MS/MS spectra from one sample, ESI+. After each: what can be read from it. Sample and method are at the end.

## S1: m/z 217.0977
70.0659 / 6 = C4H8N+
86.0608 / 8 = C4H8NO+
86.0973 / 5
87.0447 / 4 = C4H7O2+
88.0401 / 6 = C3H6NO2+
116.0713 / 6
144.1023 / 4
145.0651 / 7 = C10H9O+ (C2H4N2O lost)
145.0763 / 15 = C9H9N2+ (C3H4O2 lost)
154.0867 / 11
172.1337 / 12
173.0600 / 10 = C11H9O2+ (CH4N2 lost)
174.1031 / 6
190.0864 / 5 = C11H12NO2+ (HCN lost)
200.0918 / 9
200.1284 / 6
201.0544 / 5
217.0978 / 100 = C12H13N2O2+ precursor
Call: Likely formula C12H12N2O2 ([M+H]+, ion C12H13N2O2+). Elutes at 82 s.

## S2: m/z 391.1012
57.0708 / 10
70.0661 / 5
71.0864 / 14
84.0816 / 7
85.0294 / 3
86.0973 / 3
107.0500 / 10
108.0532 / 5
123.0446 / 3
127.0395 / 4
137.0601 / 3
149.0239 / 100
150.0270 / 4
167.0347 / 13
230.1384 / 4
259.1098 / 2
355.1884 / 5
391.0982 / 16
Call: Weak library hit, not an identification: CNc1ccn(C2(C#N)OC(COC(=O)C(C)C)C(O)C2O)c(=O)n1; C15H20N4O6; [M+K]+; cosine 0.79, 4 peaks. Low-mass fragments fit 107.0500 C7H7O+, 84.0816 C5H10N+, 71.0864 C5H11+. Elutes at 83 s.

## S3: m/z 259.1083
60.0454 / 16 = C2H6NO+
81.0343 / 21 = C5H5O+
83.0611 / 25 = C4H7N2+
84.0452 / 27 = C4H6NO+
84.0816 / 18 = C5H10N+
86.0972 / 57
88.0402 / 15 = C3H6NO2+
107.0498 / 100 = C7H7O+
121.0654 / 42 = C8H9O+
128.0712 / 24 = C6H10NO2+
132.1025 / 28
153.0663 / 35 = C7H9N2O2+
197.1294 / 17
214.1445 / 43
242.1021 / 19
242.1521 / 33
243.1344 / 22
259.1117 / 43 = C14H15N2O3+ precursor
Call: Best ion formula, uncertain: C14H15N2O3+. Elutes at 84 s.

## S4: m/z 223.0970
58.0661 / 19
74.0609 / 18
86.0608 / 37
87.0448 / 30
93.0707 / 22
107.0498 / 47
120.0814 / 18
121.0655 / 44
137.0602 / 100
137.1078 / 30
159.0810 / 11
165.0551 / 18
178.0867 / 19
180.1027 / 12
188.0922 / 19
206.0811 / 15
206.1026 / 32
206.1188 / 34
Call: Neutral losses: CH2O2 + H2O to 159.0810. Low-mass fragments fit 159.0810 C11H11O+, 121.0655 C8H9O+, 120.0814 C8H10N+, 107.0498 C7H7O+, 93.0707 C7H9+, 87.0448 C4H7O2+, 86.0608 C4H8NO+, 74.0609 C3H8NO+. Commonly read as 120.0814 (phenylalanine immonium), though other structures fit. Elutes at 86 s.

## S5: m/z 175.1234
70.0660 / 4 = C4H8N+
72.0452 / 12
80.0503 / 4 = C5H6N+ (C6H9N lost)
81.0344 / 2
84.0816 / 8 = C5H10N+ (C6H5N lost)
94.0659 / 10 = C6H8N+ (C5H7N lost)
116.0714 / 3
120.0813 / 3 = C8H10N+ (C3H5N lost)
130.0868 / 6
132.0813 / 3 = C9H10N+ (C2H5N lost)
148.0763 / 3
148.1125 / 41 = C10H14N+ (HCN lost)
149.1161 / 6
158.0821 / 2
158.0967 / 15 = C11H12N+ (NH3 lost)
159.1007 / 2
160.1003 / 3
175.1235 / 100 = C11H15N2+ precursor
Call: Likely formula C11H14N2 ([M+H]+, ion C11H15N2+). Elutes at 87 s.

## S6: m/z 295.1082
72.0816 / 4
107.0497 / 5 = C7H7O+
114.1032 / 2
130.0656 / 3 = C9H8N+
130.0868 / 4
137.0603 / 2 = C8H9O2+
142.0656 / 10 = C10H8N+
143.0736 / 17 = C10H9N+•
144.0809 / 3 = C10H10N+
146.0605 / 12 = C9H8NO+
164.0936 / 24
167.0707 / 5 = C9H11O3+
265.0981 / 8 = C16H13N2O2+ (CH2O lost)
266.1040 / 5
267.1136 / 27 = C16H15N2O2+ (CO lost)
268.1172 / 6
277.0969 / 3
295.1085 / 100 = C17H15N2O3+ precursor
Call: Likely formula C17H14N2O3 ([M+H]+, ion C17H15N2O3+). Elutes at 88 s.

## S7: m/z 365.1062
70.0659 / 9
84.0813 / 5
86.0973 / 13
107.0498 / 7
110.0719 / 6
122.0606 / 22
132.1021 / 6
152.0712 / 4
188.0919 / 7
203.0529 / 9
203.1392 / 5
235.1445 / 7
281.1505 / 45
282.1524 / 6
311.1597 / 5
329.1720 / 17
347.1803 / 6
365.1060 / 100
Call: Neutral losses: C6H10O5 to 203.0529. Low-mass fragments fit 152.0712 C8H10NO2+, 132.1021 C6H14NO2+, 122.0606 C7H8NO+, 110.0719 C5H8N3+, 107.0498 C7H7O+, 86.0973 C5H12N+, 84.0813 C5H10N+, 70.0659 C4H8N+. Commonly read as 86.0973 (leucine or isoleucine immonium), 70.0659 (proline immonium), though other structures fit. Elutes at 89 s.

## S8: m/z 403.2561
70.0660 / 54 = C4H8N+
72.0817 / 22 = C4H10N+
81.0344 / 7 = C5H5O+
84.0815 / 11 = C5H10N+
86.0972 / 100 = C5H12N+
87.1006 / 7
107.0497 / 13 = C7H7O+
121.0653 / 11 = C8H9O+
137.0600 / 8 = C8H9O2+
155.1183 / 10 = C8H15N2O+
173.0930 / 60 = C7H13N2O3+
174.0955 / 8
185.1656 / 9 = C10H21N2O+
199.1815 / 18 = C11H23N2O+
213.1599 / 7
224.1657 / 12 = C13H22NO2+
227.1765 / 16 = C12H23N2O2+
242.1752 / 14
Call: Best ion formula, uncertain: C18H35N4O6+. This spectrum alone may not be enough to confirm it. Elutes at 89 s.

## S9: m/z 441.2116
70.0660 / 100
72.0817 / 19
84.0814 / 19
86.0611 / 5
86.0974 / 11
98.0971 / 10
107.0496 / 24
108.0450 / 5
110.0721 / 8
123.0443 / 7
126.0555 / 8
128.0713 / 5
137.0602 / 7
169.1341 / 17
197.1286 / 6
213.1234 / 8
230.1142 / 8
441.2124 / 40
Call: Formula candidates: C16H34N4O8P+ 0.13. Low-mass fragments fit 169.1341 C9H17N2O+, 128.0713 C6H10NO2+, 126.0555 C6H8NO2+, 123.0443 C7H7O2+, 110.0721 C5H8N3+, 107.0496 C7H7O+, 98.0971 C6H12N+, 86.0974 C5H12N+, 84.0814 C5H10N+, 72.0817 C4H10N+, 70.0660 C4H8N+. Commonly read as 84.0814 (lysine or pipecolate immonium), 70.0660 (proline immonium), though other structures fit. Elutes at 90 s.

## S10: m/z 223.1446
74.0609 / 8 = C3H8NO+
81.0342 / 7 = C5H5O+
86.0608 / 8 = C4H8NO+
93.0706 / 12 = C7H9+
107.0498 / 5 = C7H7O+
121.0653 / 8 = C8H9O+
137.0602 / 6 = C8H9O2+ (C4H10N2 lost)
137.1078 / 5 = C8H13N2+ (C4H6O2 lost)
150.1158 / 5 = C9H14N2+•
160.0758 / 5 = C10H10NO+ (C2H9NO lost)
165.0551 / 11
178.0863 / 6 = C10H12NO2+ (C2H7N lost)
188.0720 / 12
188.0928 / 9
205.0979 / 20
206.0826 / 6
206.1032 / 21
223.1445 / 100 = C12H19N2O2+ precursor
Call: Best ion formula, uncertain: C12H19N2O2+. Elutes at 91 s.

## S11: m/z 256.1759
70.0659 / 67 = C4H8N+
84.0816 / 50 = C5H10N+
89.0605 / 100 = C4H9O2+
97.0291 / 19 = C5H5O2+
107.0498 / 51 = C7H7O+
112.0761 / 18 = C6H10NO+
112.0873 / 21
124.0765 / 35 = C7H10NO+
133.0862 / 61 = C6H13O3+
149.1165 / 35
151.0867 / 18
154.0864 / 20 = C8H12NO2+
176.1273 / 60
180.0662 / 19
192.1023 / 18
220.0977 / 20
238.1066 / 38
239.1501 / 79 = C10H23O6+ (NH3 lost)
Call: Best ion formula, uncertain: C10H26NO6+. Elutes at 92 s.
Possible structures for C10H22O6 [M+NH4]+ (probability): pentaethylene glycol, OCCOCCOCCOCCOCCO 30%; other 70%

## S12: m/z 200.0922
74.0974 / 10
84.0452 / 9 = C4H6NO+
85.0291 / 12 = C4H5O2+
109.0654 / 9 = C7H9O+ (C2H5NO3 lost)
112.0763 / 10 = C6H10NO+ (C3H4O3 lost)
114.0555 / 22 = C5H8NO2+ (C4H6O2 lost)
123.0448 / 10 = C7H7O2+ (C2H7NO2 lost)
126.0920 / 34 = C7H12NO+ (C2H2O3 lost)
127.0395 / 16 = C6H7O3+ (C3H7NO lost)
136.0760 / 11 = C8H10NO+ (CH2O2 + H2O lost)
137.0603 / 22 = C8H9O2+ (CH5NO2 lost)
141.0552 / 20 = C7H9O3+ (C2H5NO lost)
154.0867 / 100 = C8H12NO2+ (CH2O2 lost)
155.0905 / 13
169.0502 / 13 = C8H9O4+ (CH5N lost)
182.0815 / 18 = C9H12NO3+ (H2O lost)
183.0653 / 33 = C9H11O4+ (NH3 lost)
200.0928 / 38 = C9H14NO4+ precursor
Call: Likely formula C9H13NO4 ([M+H]+, ion C9H14NO4+). This scan alone may not settle the call. Elutes at 93 s.

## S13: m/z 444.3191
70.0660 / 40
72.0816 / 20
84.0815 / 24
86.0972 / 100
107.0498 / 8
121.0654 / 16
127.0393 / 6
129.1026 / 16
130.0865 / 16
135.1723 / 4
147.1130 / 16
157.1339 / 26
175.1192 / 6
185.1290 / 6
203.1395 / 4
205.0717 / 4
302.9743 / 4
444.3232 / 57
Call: Formula candidates: C21H42N5O5+ 0.37. Low-mass fragments fit 157.1339 C8H17N2O+, 130.0865 C6H12NO2+, 129.1026 C6H13N2O+, 127.0393 C6H7O3+, 121.0654 C8H9O+, 107.0498 C7H7O+, 86.0972 C5H12N+, 84.0815 C5H10N+, 72.0816 C4H10N+, 70.0660 C4H8N+. Commonly read as 86.0972 (leucine or isoleucine immonium), 84.0815 (lysine or pipecolate immonium), 70.0660 (proline immonium), though other structures fit. Elutes at 96 s.

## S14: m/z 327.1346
98.9849 / 100
107.0498 / 89 = C7H7O+
108.0528 / 6
120.0814 / 5 = C8H10N+
127.0390 / 4 = C6H7O3+
130.0501 / 5 = C5H8NO3+
130.0657 / 20 = C9H8N+
132.0450 / 7 = C8H6NO+
148.0758 / 4 = C9H10NO+
157.0767 / 8 = C10H9N2+
158.0605 / 27 = C10H8NO+
174.9927 / 16
175.0871 / 50 = C10H11N2O+
221.0927 / 64 = C11H13N2O3+
222.0960 / 9
251.0014 / 9
310.1299 / 11
327.1358 / 27 = C18H19N2O4+ precursor
Call: Likely formula C18H18N2O4 ([M+H]+, ion C18H19N2O4+). Elutes at 98 s.

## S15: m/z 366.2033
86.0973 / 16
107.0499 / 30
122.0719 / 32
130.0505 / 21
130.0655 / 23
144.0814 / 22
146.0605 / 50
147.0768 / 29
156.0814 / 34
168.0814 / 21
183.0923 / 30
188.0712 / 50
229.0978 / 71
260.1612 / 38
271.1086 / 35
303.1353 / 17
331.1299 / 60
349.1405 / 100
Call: Low-mass fragments fit 156.0814 C11H10N+, 147.0768 C5H11N2O3+, 146.0605 C9H8NO+, 144.0814 C10H10N+, 130.0655 C9H8N+, 130.0505 C5H8NO3+, 122.0719 C6H8N3+, 107.0499 C7H7O+, 86.0973 C5H12N+. Commonly read as 130.0655 (indole methylene), 86.0973 (leucine or isoleucine immonium), though other structures fit. Elutes at 99 s.

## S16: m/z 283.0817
85.0292 / 2
105.0705 / 100 = C8H9+
114.9620 / 5
121.0290 / 5 = C7H5O2+
134.0969 / 3
164.1075 / 5
176.1075 / 8
248.1286 / 6
266.1394 / 77
Call: Best ion formula, uncertain: C13H15O7+. This ion alone may not settle the call. Elutes at 99 s.

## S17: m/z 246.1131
86.0973 / 3
88.0765 / 12 = C4H10NO+
91.0549 / 3
93.0707 / 7 = C7H9+
103.0549 / 4 = C8H7+
108.0451 / 8 = C6H6NO+
121.0654 / 100 = C8H9O+
122.0687 / 11
126.0555 / 48 = C6H8NO2+
127.0395 / 2
127.0590 / 3
246.1122 / 17 = C14H16NO3+ precursor
Call: Best ion formula, uncertain: C14H16NO3+. Elutes at 105 s.

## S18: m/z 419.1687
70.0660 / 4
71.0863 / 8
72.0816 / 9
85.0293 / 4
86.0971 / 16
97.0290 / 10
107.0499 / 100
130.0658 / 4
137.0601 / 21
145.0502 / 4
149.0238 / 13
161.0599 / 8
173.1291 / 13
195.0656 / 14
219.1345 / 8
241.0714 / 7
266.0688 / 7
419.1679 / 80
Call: Low-mass fragments fit 173.1291 C8H17N2O2+, 149.0238 C8H5O3+, 107.0499 C7H7O+, 97.0290 C5H5O2+, 86.0971 C5H12N+, 72.0816 C4H10N+, 71.0863 C5H11+. Commonly read as 86.0971 (leucine or isoleucine immonium), though other structures fit. Elutes at 105 s.

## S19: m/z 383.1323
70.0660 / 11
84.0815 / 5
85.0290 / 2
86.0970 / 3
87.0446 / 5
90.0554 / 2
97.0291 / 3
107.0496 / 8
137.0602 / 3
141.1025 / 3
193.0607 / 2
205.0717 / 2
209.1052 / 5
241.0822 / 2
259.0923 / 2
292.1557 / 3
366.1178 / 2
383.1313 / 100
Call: Formula candidates: C14H19N6O7+ 0.10. Low-mass fragments fit 141.1025 C7H13N2O+, 107.0496 C7H7O+, 97.0291 C5H5O2+, 90.0554 C3H8NO2+, 87.0446 C4H7O2+, 86.0970 C5H12N+, 85.0290 C4H5O2+, 84.0815 C5H10N+, 70.0660 C4H8N+. Commonly read as 86.0970 (leucine or isoleucine immonium), 84.0815 (lysine or pipecolate immonium), 70.0660 (proline immonium), though other structures fit. Elutes at 109 s.

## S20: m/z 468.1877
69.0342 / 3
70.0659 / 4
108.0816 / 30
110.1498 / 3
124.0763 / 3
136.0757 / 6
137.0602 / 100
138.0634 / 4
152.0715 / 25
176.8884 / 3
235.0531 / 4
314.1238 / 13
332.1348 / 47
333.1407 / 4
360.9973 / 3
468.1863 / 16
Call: Low-mass fragments fit 152.0715 C8H10NO2+, 108.0816 C7H10N+. Elutes at 109 s.

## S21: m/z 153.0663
80.0504 / 7 = C5H6N+ (C2H3NO2 lost)
93.0707 / 3
94.0295 / 4
98.0609 / 5 = C5H8NO+ (C2HNO lost)
107.0611 / 3
107.0863 / 3
108.0451 / 26 = C6H6NO+ (CH3NO lost)
108.0815 / 5
112.0766 / 3
125.0716 / 14 = C6H9N2O+ (CO lost)
126.0556 / 34 = C6H8NO2+ (HCN lost)
126.0918 / 3
135.0556 / 3
135.0923 / 5
136.0399 / 100 = C7H6NO2+ (NH3 lost)
136.0762 / 19
137.0434 / 11
153.0664 / 7 = C7H9N2O2+ precursor
Call: Likely N1-Methyl-2-pyridone-5-carboxamide, Cn1cc(C(N)=O)ccc1=O (C7H8N2O2, [M+H]+). Elutes at 110 s.
Possible structures for C7H8N2O2 [M+H]+ (probability): N1-Methyl-2-pyridone-5-carboxamide, Cn1cc(C(N)=O)ccc1=O 83%; other 17%

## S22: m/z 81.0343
51.0238 / 2 = C4H3+ (CH2O lost)
53.0031 / 1
53.0396 / 31 = C4H5+ (CO lost)
54.0430 / 2
55.0551 / 2
65.0394 / 2
67.0426 / 5
79.0551 / 10
81.0343 / 100 = C5H5O+ precursor
Call: Best ion formula, uncertain: C5H5O+. Elutes at 111 s.

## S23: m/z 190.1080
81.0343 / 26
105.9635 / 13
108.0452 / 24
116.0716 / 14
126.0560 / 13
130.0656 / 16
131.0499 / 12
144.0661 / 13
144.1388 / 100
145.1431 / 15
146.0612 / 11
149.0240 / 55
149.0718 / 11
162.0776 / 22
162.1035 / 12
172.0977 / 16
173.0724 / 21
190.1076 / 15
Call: Ion formula C8H16NO4+; adduct and structure open. Elutes at 111 s.

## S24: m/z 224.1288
58.0661 / 14 = C3H8N+
74.0610 / 10 = C3H8NO+
79.0551 / 21 = C6H7+
81.0345 / 13 = C5H5O+
86.0609 / 8 = C4H8NO+
91.0550 / 13 = C7H7+
93.0707 / 51 = C7H9+
119.0499 / 8 = C8H7O+
121.0655 / 33 = C8H9O+
125.0605 / 8 = C7H9O2+ (C5H9NO lost)
163.1122 / 17 = C11H15O+ (CH3NO2 lost)
165.0553 / 46 = C9H9O3+ (C3H9N lost)
167.0709 / 13 = C9H11O3+ (C3H7N lost)
178.0869 / 10 = C10H12NO2+ (C2H6O lost)
206.0818 / 16
206.1029 / 18
207.1142 / 25
224.1288 / 100 = C12H18NO3+ precursor
Call: Best ion formula, uncertain: C12H18NO3+. Elutes at 112 s.

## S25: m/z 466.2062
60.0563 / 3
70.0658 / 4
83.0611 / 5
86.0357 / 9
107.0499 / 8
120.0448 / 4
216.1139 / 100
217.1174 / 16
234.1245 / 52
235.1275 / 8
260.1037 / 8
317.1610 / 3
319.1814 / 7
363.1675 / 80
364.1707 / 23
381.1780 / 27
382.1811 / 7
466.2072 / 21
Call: Low-mass fragments fit 107.0499 C7H7O+, 83.0611 C4H7N2+. Elutes at 114 s.

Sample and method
Organism or sample type: Cyrtopodium glutiniferum
Acquired on: Q Exactive Plus
Preparation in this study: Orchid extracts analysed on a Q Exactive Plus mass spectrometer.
Title: Cyrtopodium glutiniferum Atlantic Forest
Repository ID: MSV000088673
